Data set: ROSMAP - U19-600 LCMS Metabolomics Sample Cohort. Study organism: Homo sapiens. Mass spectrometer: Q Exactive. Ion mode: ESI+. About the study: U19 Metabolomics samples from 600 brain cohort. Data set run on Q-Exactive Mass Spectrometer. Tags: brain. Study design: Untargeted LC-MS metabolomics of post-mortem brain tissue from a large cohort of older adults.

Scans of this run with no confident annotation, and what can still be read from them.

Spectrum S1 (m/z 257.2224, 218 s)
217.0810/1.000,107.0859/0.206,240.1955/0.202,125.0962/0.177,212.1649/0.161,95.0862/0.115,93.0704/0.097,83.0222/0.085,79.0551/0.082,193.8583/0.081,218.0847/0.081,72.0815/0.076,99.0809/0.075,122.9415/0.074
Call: Ion formula probably C14H29N2O2+. This scan alone may not settle the call. Much of the strong signal is not assigned to this ion.

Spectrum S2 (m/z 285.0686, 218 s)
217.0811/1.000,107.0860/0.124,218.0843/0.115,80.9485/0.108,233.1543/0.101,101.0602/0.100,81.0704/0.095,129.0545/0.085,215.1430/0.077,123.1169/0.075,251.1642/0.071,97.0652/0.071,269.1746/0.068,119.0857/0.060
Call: Fragments with one fitting formula: 129.0545 C6H9O3+, 119.0857 C9H11+, 101.0602 C5H9O2+, 81.0704 C6H9+. No confident formula. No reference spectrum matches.

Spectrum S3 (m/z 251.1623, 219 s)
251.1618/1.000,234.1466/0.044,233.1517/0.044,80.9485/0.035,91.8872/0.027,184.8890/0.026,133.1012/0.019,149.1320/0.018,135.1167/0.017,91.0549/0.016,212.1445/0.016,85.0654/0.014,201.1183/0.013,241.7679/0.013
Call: Ion formula probably C13H24NaO3+. This scan alone may not settle the call.
